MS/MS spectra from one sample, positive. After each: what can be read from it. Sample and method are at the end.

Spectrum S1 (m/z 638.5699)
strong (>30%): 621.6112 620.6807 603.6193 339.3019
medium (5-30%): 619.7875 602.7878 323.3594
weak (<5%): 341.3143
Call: Composition C39H76NO5+; not identified further. A better scan would help confirm this. Some main peaks are unassigned, so the spectrum may be mixed. RT 23.7 min.

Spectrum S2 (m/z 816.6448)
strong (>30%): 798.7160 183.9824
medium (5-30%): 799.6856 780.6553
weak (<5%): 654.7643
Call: Tentative composition C46H91NO8P+. Some main peaks are unassigned, so the spectrum may be mixed. RT 23.7 min.

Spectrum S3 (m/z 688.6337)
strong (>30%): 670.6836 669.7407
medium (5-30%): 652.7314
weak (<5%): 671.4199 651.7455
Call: Composition C41H84NO6+; not identified further. What was isolated is the M+2 isotope of that ion. RT 23.7 min.

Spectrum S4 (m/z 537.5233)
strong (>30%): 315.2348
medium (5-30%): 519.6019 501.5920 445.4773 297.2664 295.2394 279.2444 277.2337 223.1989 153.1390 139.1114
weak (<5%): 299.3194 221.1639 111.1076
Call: Tentative composition C35H69O3+. A better scan would help confirm this. Some main peaks are unassigned, so the spectrum may be mixed. RT 23.7 min.

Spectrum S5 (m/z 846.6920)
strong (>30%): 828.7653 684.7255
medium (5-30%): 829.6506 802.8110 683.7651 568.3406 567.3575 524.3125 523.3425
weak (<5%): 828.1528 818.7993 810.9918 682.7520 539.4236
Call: Tentative composition C48H97NO8P+. Some main peaks are unassigned, so the spectrum may be mixed. RT 23.7 min.

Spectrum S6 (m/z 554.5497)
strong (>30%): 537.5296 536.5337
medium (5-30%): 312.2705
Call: Tentative composition C35H72NO3+. RT 23.7 min.

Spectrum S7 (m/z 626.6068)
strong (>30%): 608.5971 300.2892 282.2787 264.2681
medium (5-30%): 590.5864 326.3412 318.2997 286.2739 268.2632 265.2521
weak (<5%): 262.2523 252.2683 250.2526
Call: Tentatively the lipid Cer 39:0;O3 (C39H79NO4, [M+H]+). RT 23.8 min.
Fragment ions: 264.2681: C18H34N+; 265.2521: C18H33O+; 268.2632: C17H34NO+; 282.2787: C18H36NO+; 286.2739: C17H36NO2+; 300.2892: C18H38NO2+; 318.2997: C18H40NO3+; 326.3412: C21H44NO+; 590.5864: C39H76NO2+; 608.5971: C39H78NO3+

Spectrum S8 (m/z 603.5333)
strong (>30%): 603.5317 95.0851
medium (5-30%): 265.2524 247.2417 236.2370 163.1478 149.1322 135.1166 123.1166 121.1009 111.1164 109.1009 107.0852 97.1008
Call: Likely formula C39H72O5 ([M+H-H2O]+, ion C39H71O4+). Class: Glycerolipids. RT 23.8 min.
Fragment ions: 95.0851: C7H11+; 97.1008: C7H13+; 107.0852: C8H11+; 109.1009: C8H13+; 111.1164: C8H15+; 121.1009: C9H13+; 123.1166: C9H15+; 135.1166: C10H15+; 149.1322: C11H17+; 163.1478: C12H19+; 247.2417: C18H31+; 265.2524: C18H33O+; 603.5317: precursor

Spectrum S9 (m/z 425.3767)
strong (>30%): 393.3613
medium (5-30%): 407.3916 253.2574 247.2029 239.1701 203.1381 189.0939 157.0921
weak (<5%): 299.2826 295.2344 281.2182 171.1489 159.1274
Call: Composition C30H49O+; not identified further. A better scan would help confirm this. Some main peaks are unassigned, so the spectrum may be mixed. RT 23.8 min.

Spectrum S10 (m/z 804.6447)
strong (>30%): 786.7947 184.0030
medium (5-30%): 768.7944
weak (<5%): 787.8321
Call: Tentative composition C45H91NO8P+. RT 23.8 min.

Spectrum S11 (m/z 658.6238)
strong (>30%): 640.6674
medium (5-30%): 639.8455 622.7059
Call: Composition C40H82NO5+; not identified further. What was isolated is the M+2 isotope of that ion. RT 23.9 min.

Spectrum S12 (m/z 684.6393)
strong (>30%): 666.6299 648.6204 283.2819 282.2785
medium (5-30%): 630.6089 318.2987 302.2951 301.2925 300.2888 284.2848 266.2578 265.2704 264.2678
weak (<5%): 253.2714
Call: Tentative composition C42H84NO5+. What was isolated is the M+2 isotope of that ion. RT 23.9 min.

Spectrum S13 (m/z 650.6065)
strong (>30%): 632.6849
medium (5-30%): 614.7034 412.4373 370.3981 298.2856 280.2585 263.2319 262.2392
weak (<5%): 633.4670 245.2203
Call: Composition C41H80NO4+; not identified further. A better scan would help confirm this. Some main peaks are unassigned, so the spectrum may be mixed. RT 23.9 min.

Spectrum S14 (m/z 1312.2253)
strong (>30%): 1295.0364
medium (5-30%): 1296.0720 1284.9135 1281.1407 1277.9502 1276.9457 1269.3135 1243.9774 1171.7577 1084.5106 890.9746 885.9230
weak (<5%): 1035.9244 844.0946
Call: Composition C80H163N2O10+; not identified further. Another ion of the same compound would help confirm this. Some main peaks are unassigned, so the spectrum may be mixed. RT 23.9 min.

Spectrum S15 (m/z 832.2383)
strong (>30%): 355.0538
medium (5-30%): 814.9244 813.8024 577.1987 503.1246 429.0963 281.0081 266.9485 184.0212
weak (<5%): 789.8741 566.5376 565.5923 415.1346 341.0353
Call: Reads as siloxane background ion. A better scan would help confirm this. RT 23.9 min.

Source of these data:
Source given for the study: soil microbial community
Acquired on: LTQ Orbitrap Velos Pro
Study design: Arid grassland soil was dried at 45 C for 7 days to simulate summer drought, then wet to 19% water content. The soil lipidome was profiled over the first 180 min after wet-up, compared with the dry soil at 0 min.
Run details: method: LC-MS/MS positive mode, reversed-phase lipidomics; material: arid grassland soil; treatment: rewetting with water to 19% gravimetric water; time: 20 min after wet-up
Study: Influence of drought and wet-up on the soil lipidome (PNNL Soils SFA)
